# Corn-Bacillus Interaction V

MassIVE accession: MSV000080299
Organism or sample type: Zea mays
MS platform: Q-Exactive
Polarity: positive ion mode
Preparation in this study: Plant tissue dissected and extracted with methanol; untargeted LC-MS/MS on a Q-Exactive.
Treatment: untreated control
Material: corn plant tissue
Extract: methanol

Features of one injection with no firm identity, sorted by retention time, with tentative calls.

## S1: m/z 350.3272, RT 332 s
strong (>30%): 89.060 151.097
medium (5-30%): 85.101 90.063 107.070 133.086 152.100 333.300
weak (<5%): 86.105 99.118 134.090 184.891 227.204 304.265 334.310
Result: Tentatively 2-[2-(2-tridecoxyethoxy)ethoxy]ethanol, CCCCCCCCCCCCCOCCOCCOCCO or a related isomer (C19H40O4, [M+NH4]+). (p = 0.56).
Assigned peaks: m/z 333.300 C19H41O4+; m/z 151.097 C6H15O4+; m/z 107.070 C4H11O3+; m/z 85.101 C6H13+
Candidates for C19H40O4 [M+NH4]+, with the chance of each: 0.56 2-[2-(2-tridecoxyethoxy)ethoxy]ethanol, CCCCCCCCCCCCCOCCOCCOCCO; 0.07 2-[2-[2-(11-methyldodecoxy)ethoxy]ethoxy]ethanol, CC(C)CCCCCCCCCCOCCOCCOCCO; 0.37 other

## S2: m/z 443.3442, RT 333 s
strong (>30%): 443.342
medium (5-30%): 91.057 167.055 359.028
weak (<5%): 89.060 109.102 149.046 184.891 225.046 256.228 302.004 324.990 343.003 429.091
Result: Reads as siloxane background ion. (p = 0.95)

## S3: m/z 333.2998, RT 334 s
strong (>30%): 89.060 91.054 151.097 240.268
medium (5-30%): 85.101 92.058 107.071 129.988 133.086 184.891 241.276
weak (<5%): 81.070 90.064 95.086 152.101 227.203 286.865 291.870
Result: Tentatively 2-[2-(2-tridecoxyethoxy)ethoxy]ethanol, CCCCCCCCCCCCCOCCOCCOCCO or a related isomer (C19H40O4, [M+H]+). Likely class: Organooxygen compounds. (p = 0.60).
Assigned peaks: m/z 151.097 C6H15O4+; m/z 107.071 C4H11O3+; m/z 91.054 C7H7+; m/z 85.101 C6H13+
Candidates for C19H40O4 [M+H]+, with the chance of each: 0.60 2-[2-(2-tridecoxyethoxy)ethoxy]ethanol, CCCCCCCCCCCCCOCCOCCOCCO; 0.04 2-[2-[2-(11-methyldodecoxy)ethoxy]ethoxy]ethanol, CC(C)CCCCCCCCCCOCCOCCOCCO; 0.36 other

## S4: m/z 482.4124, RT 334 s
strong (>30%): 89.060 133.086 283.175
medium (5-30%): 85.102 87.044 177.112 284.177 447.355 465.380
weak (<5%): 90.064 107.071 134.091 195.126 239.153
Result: No formula scored well. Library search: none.

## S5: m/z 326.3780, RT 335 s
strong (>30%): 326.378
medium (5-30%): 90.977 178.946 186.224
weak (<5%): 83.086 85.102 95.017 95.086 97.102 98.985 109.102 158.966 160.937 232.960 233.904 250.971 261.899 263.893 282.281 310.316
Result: Best ion formula, uncertain: C22H48N+. This spectrum alone may not be enough to confirm it.

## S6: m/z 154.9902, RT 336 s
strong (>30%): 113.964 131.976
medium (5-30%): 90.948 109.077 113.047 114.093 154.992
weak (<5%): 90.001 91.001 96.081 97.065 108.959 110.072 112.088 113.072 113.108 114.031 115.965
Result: Reads as inorganic or metal-containing ion. (p = 0.80)

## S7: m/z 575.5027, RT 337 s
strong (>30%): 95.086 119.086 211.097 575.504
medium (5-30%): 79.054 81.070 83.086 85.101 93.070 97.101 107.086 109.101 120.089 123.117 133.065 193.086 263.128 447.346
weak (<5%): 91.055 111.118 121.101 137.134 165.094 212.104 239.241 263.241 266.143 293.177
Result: Best ion formula, uncertain: C37H67O4+.
Assigned peaks: m/z 575.504 C37H67O4+ (precursor); m/z 447.346 C28H47O4+; m/z 293.177 C17H25O4+; m/z 211.097 C11H15O4+; m/z 193.086 C11H13O3+; m/z 133.065 C9H9O+; m/z 123.117 C9H15+; m/z 121.101 C9H13+; m/z 119.086 C9H11+; m/z 109.101 C8H13+; m/z 107.086 C8H11+; m/z 97.101 C7H13+; m/z 95.086 C7H11+; m/z 93.070 C7H9+; m/z 91.055 C7H7+; m/z 85.101 C6H13+; m/z 83.086 C6H11+; m/z 81.070 C6H9+; m/z 79.054 C6H7+

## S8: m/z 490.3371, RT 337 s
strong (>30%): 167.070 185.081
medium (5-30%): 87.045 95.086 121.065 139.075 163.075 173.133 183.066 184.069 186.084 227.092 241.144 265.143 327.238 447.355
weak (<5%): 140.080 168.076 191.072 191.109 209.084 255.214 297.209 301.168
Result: Likely formula C25H44O8 ([M+NH4]+, ion C25H48NO8+). A better scan would help confirm this. (p = 0.85).
Assigned peaks: m/z 265.143 C15H21O4+; m/z 241.144 C13H21O4+; m/z 227.092 C11H15O5+; m/z 185.081 C9H13O4+; m/z 183.066 C9H11O4+; m/z 173.133 C13H17+; m/z 167.070 C9H11O3+; m/z 163.075 C10H11O2+; m/z 139.075 C8H11O2+; m/z 121.065 C8H9O+; m/z 95.086 C7H11+; m/z 87.045 C4H7O2+

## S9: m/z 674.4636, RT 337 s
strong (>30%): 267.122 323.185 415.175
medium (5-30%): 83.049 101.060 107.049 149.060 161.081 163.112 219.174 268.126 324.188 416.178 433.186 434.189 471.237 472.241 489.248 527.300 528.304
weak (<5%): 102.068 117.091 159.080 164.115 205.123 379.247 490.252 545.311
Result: [M+NH4]+ of C39H60O8, probably CC(C)(C)c1cc(CCC(=O)OCC(CO)(CO)COC(=O)CCc2cc(C(C)(C)C)c(O)c(C(C)(C)C)c2)cc(C(C)(C)C)c1O. Likely class: Benzene and substituted derivatives. (p = 0.75).
Assigned peaks: m/z 545.311 C31H45O8+; m/z 489.248 C27H37O8+; m/z 433.186 C23H29O8+; m/z 323.185 C18H27O5+; m/z 267.122 C14H19O5+; m/z 219.174 C15H23O+ from *Cc1cc(C(C)(C)C)c(O)c(C(C)(C)C)c1; m/z 163.112 C11H15O+; m/z 161.081 C7H13O4+; m/z 149.060 C9H9O2+; m/z 117.091 C6H13O2+; m/z 107.049 C7H7O+ hydroxybenzyl; m/z 101.060 C5H9O2+; m/z 83.049 C5H7O+
Candidates for C39H60O8 [M+NH4]+, with the chance of each: 0.75 CC(C)(C)c1cc(CCC(=O)OCC(CO)(CO)COC(=O)CCc2cc(C(C)(C)C)c(O)c(C(C)(C)C)c2)cc(C(C)(C)C)c1O; 0.25 other

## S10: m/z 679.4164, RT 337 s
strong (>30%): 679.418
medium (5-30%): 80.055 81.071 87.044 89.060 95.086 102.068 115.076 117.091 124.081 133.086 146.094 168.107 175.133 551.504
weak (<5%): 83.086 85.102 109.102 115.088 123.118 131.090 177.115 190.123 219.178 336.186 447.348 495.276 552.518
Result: Likely formula C39H60O8 ([M+Na]+, ion C39H60NaO8+). This ion alone may not settle the call. (p = 0.77).
Assigned peaks: m/z 679.418 C39H60NaO8+ (precursor); m/z 495.276 C30H39O6+; m/z 175.133 C9H19O3+; m/z 123.118 C9H15+; m/z 117.091 C6H13O2+; m/z 115.076 C6H11O2+; m/z 109.102 C8H13+; m/z 95.086 C7H11+; m/z 87.044 C4H7O2+; m/z 85.102 C6H13+; m/z 83.086 C6H11+; m/z 81.071 C6H9+

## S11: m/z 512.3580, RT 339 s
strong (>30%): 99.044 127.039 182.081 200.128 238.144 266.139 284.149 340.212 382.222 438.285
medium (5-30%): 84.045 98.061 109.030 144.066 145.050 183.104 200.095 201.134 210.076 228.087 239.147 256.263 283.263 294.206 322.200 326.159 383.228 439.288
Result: Best ion formula, uncertain: C28H50NO7+. (p = 0.64).
Assigned peaks: m/z 438.285 C24H40NO6+; m/z 382.222 C20H32NO6+; m/z 340.212 C18H30NO5+; m/z 326.159 C16H24NO6+; m/z 322.200 C18H28NO4+; m/z 294.206 C17H28NO3+; m/z 284.149 C14H22NO5+; m/z 283.263 C18H35O2+; m/z 266.139 C14H20NO4+; m/z 256.263 C16H34NO+; m/z 238.144 C13H20NO3+; m/z 228.087 C10H14NO5+; m/z 210.076 C10H12NO4+; m/z 200.128 C10H18NO3+; m/z 183.104 C13H13N+•; m/z 182.081 C9H12NO3+; m/z 145.050 C6H9O4+; m/z 144.066 C6H10NO3+; m/z 127.039 C6H7O3+; m/z 109.030 C6H5O2+; m/z 99.044 C5H7O2+; m/z 98.061 C5H8NO+; m/z 84.045 C4H6NO+

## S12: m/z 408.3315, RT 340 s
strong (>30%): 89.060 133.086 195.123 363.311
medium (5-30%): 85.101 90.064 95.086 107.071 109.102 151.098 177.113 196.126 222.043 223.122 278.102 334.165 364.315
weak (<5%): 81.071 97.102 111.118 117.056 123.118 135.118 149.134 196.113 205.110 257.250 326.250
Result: Tentatively 2-[2-[2-(2-dodecoxyethoxy)ethoxy]ethoxy]ethyl formate, CCCCCCCCCCCCOCCOCCOCCOCCOC=O or a related isomer (C21H42O6, [M+NH4]+). (p = 0.54).
Assigned peaks: m/z 363.311 C20H43O5+; m/z 195.123 C8H19O5+; m/z 109.102 C8H13+; m/z 107.071 C4H11O3+; m/z 95.086 C7H11+; m/z 85.101 C6H13+
Candidates for C21H42O6 [M+NH4]+, with the chance of each: 0.54 2-[2-[2-(2-dodecoxyethoxy)ethoxy]ethoxy]ethyl formate, CCCCCCCCCCCCOCCOCCOCCOCCOC=O; 0.46 other

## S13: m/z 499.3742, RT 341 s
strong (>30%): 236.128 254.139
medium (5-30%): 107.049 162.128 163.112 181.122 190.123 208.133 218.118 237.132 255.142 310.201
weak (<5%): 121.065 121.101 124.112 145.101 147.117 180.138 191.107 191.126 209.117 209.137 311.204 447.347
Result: Best ion formula, uncertain: C27H51N2O6+. (p = 0.61).
Assigned peaks: m/z 310.201 C17H28NO4+; m/z 254.139 C13H20NO4+; m/z 236.128 C13H18NO3+; m/z 218.118 C13H16NO2+; m/z 209.117 C12H17O3+; m/z 208.133 C12H18NO2+; m/z 190.123 C12H16NO+; m/z 181.122 C11H17O2+; m/z 163.112 C11H15O+; m/z 162.128 C11H16N+; m/z 107.049 C7H7O+

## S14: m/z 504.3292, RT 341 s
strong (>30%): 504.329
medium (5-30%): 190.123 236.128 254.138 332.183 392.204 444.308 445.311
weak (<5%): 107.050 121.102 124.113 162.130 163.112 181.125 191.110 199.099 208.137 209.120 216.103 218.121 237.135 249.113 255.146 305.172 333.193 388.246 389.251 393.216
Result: Best ion formula, uncertain: C27H47NNaO6+. (p = 0.61).
Assigned peaks: m/z 504.329 C27H47NNaO6+ (precursor); m/z 444.308 C25H43NNaO4+; m/z 392.204 C19H31NNaO6+; m/z 388.246 C21H35NNaO4+; m/z 333.193 C17H28NNaO4+•; m/z 332.183 C17H27NNaO4+; m/z 305.172 C16H26NaO4+; m/z 249.113 C14H17O4+; m/z 236.128 C13H18NO3+; m/z 216.103 C13H14NO2+; m/z 190.123 C12H16NO+; m/z 163.112 C11H15O+; m/z 124.113 C8H14N+; m/z 121.102 C9H13+; m/z 107.050 C7H7O+

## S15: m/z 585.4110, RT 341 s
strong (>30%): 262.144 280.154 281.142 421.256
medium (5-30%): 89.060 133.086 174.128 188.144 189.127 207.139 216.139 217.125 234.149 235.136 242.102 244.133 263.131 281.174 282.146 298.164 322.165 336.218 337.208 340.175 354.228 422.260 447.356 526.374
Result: Tentative formulas, best first: C31H57N2O8+, score 0.18. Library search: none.

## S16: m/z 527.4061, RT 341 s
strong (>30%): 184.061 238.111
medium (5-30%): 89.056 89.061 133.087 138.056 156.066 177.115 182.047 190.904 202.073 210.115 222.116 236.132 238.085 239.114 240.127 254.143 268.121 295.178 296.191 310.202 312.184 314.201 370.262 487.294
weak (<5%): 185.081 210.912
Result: No formula scored well. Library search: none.

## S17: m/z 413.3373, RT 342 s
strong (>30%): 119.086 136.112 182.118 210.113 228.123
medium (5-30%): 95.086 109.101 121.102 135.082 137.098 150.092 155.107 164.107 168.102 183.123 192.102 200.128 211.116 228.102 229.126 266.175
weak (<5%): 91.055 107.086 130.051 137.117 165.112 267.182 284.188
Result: Best ion formula, uncertain: C23H45N2O4+. (p = 0.78).
Assigned peaks: m/z 228.123 C11H18NO4+; m/z 210.113 C11H16NO3+; m/z 200.128 C10H18NO3+; m/z 192.102 C11H14NO2+; m/z 182.118 C10H16NO2+; m/z 168.102 C9H14NO2+; m/z 164.107 C10H14NO+; m/z 155.107 C9H15O2+; m/z 150.092 C9H12NO+; m/z 136.112 C9H14N+; m/z 121.102 C9H13+; m/z 119.086 C9H11+; m/z 109.101 C8H13+; m/z 95.086 C7H11+

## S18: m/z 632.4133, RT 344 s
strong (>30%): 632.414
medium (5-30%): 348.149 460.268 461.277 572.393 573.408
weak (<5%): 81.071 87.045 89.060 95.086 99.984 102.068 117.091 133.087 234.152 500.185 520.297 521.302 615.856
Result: Likely formula C34H59NO8 ([M+Na]+, ion C34H59NNaO8+). (p = 0.79).
Assigned peaks: m/z 632.414 C34H59NNaO8+ (precursor); m/z 572.393 C32H55NNaO6+; m/z 461.277 C24H40NNaO6+•; m/z 460.268 C24H39NNaO6+; m/z 117.091 C6H13O2+; m/z 95.086 C7H11+; m/z 87.045 C4H7O2+; m/z 81.071 C6H9+

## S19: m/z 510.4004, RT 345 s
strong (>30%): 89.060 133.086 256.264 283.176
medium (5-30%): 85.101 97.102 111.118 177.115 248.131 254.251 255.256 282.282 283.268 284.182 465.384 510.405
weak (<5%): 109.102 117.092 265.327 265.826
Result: Best ion formula, uncertain: C26H56NO8+. (p = 0.78).
Assigned peaks: m/z 510.405 C26H56NO8+ (precursor); m/z 283.176 C12H27O7+; m/z 256.264 C16H34NO+; m/z 177.115 C11H15NO+•; m/z 133.086 C6H13O3+; m/z 111.118 C8H15+; m/z 109.102 C8H13+; m/z 97.102 C7H13+; m/z 89.060 C4H9O2+; m/z 85.101 C6H13+
